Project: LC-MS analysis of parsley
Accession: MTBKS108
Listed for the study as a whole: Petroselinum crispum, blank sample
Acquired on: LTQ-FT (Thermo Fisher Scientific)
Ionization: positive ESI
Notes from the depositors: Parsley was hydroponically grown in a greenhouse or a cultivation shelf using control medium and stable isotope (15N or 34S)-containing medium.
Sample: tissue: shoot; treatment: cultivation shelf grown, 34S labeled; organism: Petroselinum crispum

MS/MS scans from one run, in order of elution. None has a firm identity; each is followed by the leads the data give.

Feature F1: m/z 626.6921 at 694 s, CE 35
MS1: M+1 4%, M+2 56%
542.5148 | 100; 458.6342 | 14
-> Reads as inorganic or metal-containing ion. A better scan would help confirm this. Confidence 0.78.

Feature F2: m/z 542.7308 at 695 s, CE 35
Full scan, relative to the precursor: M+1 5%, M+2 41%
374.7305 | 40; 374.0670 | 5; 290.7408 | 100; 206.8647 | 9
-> Reads as inorganic or metal-containing ion. Confidence 0.65.

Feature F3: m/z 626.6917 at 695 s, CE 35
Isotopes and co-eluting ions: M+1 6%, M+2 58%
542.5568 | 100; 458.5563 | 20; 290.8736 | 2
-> Reads as inorganic or metal-containing ion. A better scan would help confirm this. Confidence 0.78.

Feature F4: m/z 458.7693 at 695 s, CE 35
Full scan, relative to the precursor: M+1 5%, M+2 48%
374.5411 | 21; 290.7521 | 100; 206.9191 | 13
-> Reads as inorganic or metal-containing ion. A better scan would help confirm this. Confidence 0.78.

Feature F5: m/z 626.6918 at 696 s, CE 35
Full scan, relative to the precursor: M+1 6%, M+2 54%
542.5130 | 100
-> Reads as inorganic or metal-containing ion. A better scan would help confirm this. Confidence 0.78.

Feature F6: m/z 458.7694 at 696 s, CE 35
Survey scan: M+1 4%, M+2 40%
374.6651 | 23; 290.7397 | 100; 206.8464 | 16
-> Reads as inorganic or metal-containing ion. Confidence 0.80.

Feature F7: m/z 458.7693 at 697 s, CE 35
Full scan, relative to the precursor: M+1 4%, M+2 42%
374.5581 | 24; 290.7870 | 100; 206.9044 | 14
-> Reads as inorganic or metal-containing ion. A better scan would help confirm this. Confidence 0.78.

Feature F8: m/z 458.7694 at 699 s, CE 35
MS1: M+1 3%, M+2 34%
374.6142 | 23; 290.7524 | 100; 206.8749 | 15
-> Reads as inorganic or metal-containing ion. A better scan would help confirm this. Confidence 0.78.

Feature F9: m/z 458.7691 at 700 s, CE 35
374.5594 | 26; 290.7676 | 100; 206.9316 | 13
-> Reads as inorganic or metal-containing ion. A better scan would help confirm this. Confidence 0.78.

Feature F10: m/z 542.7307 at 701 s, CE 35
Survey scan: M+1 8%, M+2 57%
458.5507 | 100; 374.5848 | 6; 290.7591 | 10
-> Reads as inorganic or metal-containing ion. A better scan would help confirm this. Confidence 0.78.

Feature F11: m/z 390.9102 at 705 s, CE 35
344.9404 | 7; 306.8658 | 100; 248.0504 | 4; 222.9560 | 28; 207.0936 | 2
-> Reads as inorganic or metal-containing ion. Confidence 0.65.

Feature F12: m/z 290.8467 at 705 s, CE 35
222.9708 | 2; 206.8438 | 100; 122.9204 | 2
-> Reads as inorganic or metal-containing ion. Confidence 0.65.

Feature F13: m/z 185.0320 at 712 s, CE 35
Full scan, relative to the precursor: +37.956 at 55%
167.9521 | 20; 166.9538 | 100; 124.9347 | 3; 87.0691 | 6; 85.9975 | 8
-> Reads as inorganic or metal-containing ion. Confidence 0.65.

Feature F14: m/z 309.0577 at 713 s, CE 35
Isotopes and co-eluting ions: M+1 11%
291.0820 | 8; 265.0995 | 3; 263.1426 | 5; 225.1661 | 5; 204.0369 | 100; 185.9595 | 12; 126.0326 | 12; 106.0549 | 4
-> No confident match or formula.

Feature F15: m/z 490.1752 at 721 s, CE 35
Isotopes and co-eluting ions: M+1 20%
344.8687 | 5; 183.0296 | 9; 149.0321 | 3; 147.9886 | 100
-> No confident match or formula.

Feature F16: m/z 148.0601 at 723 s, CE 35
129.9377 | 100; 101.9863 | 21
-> Tentative composition C5H10NO4+. Much of the strong signal is not assigned to this ion.

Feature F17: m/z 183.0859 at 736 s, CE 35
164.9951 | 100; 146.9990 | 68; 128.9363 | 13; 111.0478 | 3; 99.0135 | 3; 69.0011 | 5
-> The ion is C6H15O6+. A better scan would help confirm this. Much of the strong signal is not assigned to this ion. The spectrum may be mixed.

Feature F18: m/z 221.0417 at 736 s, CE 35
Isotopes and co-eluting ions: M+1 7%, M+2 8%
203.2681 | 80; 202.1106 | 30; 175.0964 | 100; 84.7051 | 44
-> The ion is C6H14KO6+. This ion alone may not settle the call. Much of the strong signal is not assigned to this ion.

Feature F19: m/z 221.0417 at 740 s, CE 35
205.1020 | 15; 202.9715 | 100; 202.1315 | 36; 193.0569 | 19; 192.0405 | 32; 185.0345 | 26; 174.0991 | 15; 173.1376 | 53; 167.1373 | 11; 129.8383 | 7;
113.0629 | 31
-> Tentative composition C6H14KO6+. This ion alone may not settle the call. Much of the strong signal is not assigned to this ion.

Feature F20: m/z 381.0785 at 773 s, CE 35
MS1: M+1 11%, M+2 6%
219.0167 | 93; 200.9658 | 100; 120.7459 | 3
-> Reads as inorganic or metal-containing ion. A better scan would help confirm this. Confidence 0.78.

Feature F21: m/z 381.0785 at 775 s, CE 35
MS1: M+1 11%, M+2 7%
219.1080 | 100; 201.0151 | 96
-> Reads as inorganic or metal-containing ion. A better scan would help confirm this. Confidence 0.78.

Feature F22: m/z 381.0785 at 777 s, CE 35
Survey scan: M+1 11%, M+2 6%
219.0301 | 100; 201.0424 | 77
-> Reads as inorganic or metal-containing ion. A better scan would help confirm this. Confidence 0.78.
